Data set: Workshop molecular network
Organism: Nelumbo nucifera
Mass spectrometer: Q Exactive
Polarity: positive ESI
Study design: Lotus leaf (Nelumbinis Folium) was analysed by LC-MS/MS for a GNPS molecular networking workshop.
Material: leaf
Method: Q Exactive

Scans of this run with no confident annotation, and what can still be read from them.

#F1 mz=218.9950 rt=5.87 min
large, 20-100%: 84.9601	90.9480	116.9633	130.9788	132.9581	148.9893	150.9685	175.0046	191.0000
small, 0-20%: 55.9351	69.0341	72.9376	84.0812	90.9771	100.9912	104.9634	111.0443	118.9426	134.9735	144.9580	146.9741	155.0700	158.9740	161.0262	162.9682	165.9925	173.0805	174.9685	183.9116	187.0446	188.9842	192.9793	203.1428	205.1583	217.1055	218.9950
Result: Reads as iron adduct ion (FeC6H11O5+). Confidence 0.93.

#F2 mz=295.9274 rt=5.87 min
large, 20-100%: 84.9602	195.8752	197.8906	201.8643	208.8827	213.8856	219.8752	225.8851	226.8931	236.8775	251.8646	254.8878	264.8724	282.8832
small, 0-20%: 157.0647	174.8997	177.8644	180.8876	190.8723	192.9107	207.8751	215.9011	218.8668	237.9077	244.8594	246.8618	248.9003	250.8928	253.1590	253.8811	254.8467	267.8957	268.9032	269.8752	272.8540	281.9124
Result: Reads as inorganic or metal-containing ion. Confidence 0.80.

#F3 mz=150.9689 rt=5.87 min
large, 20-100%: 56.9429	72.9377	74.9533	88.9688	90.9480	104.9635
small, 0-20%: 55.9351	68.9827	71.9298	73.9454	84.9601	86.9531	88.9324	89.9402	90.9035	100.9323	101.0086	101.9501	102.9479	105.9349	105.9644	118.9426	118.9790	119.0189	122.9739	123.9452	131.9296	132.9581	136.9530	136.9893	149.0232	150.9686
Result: Reads as inorganic or metal-containing ion. Confidence 0.80.

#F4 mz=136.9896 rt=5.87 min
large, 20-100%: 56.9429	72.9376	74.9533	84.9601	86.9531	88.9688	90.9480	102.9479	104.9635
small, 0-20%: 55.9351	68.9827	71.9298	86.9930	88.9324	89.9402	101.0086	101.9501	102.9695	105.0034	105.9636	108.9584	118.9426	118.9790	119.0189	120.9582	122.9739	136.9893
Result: Reads as inorganic or metal-containing ion. Confidence 0.80.

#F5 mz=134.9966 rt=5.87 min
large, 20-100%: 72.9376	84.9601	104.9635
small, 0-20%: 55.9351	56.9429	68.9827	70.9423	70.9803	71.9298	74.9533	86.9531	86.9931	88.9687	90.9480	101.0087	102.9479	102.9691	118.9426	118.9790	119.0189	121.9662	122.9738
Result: Reads as inorganic or metal-containing ion. Confidence 0.80.

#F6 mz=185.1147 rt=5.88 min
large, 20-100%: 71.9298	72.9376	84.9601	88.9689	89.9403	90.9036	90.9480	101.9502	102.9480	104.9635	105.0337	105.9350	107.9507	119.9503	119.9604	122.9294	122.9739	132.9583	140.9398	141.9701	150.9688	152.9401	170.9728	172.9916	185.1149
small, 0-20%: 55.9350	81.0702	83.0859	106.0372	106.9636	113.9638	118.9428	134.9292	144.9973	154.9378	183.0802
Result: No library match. No confident formula.

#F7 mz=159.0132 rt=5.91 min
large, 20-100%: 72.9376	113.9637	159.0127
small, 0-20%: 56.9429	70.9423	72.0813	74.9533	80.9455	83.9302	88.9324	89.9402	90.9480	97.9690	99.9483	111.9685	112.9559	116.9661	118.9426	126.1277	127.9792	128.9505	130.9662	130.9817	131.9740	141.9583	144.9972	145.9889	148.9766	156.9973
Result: Reads as inorganic or metal-containing ion. Confidence 0.80.

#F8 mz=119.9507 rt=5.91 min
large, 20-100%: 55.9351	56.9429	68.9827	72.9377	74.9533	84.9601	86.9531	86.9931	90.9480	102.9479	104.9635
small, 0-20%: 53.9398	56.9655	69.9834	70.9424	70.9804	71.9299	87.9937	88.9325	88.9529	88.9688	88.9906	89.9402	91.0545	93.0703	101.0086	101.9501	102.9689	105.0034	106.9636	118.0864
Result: Reads as inorganic or metal-containing ion. Confidence 0.80.

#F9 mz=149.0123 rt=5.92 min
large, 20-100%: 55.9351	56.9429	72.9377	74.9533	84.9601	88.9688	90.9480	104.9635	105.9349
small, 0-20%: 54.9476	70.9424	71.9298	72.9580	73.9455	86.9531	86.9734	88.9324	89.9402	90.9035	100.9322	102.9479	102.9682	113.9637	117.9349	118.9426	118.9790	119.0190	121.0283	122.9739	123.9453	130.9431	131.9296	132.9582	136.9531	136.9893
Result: Reads as inorganic or metal-containing ion. Confidence 0.80.

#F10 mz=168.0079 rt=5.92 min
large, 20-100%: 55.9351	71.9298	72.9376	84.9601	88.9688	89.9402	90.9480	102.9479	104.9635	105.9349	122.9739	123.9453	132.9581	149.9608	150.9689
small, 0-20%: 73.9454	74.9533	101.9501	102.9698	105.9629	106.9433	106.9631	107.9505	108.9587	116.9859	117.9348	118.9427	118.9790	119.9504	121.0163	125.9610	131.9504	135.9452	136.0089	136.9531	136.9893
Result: Reads as inorganic or metal-containing ion. Confidence 0.80.

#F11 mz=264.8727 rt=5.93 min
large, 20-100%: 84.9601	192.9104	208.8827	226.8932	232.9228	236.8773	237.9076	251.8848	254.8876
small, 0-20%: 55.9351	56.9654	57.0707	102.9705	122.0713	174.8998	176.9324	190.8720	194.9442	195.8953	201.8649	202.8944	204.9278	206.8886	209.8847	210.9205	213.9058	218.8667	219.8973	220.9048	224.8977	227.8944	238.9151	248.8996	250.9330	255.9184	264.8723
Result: Reads as inorganic or metal-containing ion. Confidence 0.80.

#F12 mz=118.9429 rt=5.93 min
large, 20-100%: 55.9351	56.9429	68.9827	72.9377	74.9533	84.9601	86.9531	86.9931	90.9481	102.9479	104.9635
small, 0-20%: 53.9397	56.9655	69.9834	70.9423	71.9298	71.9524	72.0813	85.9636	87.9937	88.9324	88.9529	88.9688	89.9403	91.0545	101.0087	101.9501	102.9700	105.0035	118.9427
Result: Reads as inorganic or metal-containing ion. Confidence 0.80.

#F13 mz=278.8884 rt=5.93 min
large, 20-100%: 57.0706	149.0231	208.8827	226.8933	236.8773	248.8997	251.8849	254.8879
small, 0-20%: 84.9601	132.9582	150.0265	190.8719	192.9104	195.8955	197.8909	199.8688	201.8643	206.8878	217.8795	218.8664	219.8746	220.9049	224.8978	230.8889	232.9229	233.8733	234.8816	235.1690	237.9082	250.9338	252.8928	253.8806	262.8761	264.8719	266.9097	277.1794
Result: Reads as inorganic or metal-containing ion. Confidence 0.80.

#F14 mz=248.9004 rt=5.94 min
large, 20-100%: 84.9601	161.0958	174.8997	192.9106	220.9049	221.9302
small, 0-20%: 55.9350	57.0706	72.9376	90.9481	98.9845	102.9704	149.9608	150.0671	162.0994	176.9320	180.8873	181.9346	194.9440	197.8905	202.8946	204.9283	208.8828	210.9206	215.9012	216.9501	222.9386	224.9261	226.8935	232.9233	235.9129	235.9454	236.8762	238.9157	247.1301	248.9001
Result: Reads as inorganic or metal-containing ion. Confidence 0.80.

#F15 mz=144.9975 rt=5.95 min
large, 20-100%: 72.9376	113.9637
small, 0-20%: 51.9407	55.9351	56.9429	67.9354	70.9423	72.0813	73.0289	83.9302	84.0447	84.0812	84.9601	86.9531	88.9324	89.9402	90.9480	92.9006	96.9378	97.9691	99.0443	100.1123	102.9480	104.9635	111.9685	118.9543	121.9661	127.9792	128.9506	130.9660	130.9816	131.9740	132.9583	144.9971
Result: Reads as inorganic or metal-containing ion. Confidence 0.80.

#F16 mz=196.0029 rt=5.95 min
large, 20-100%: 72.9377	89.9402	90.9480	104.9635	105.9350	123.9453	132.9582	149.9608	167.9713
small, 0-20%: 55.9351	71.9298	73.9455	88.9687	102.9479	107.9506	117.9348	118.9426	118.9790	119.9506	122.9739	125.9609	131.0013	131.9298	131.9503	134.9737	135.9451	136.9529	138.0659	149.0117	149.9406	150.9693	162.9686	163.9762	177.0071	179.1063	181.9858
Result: Reads as inorganic or metal-containing ion. Confidence 0.80.
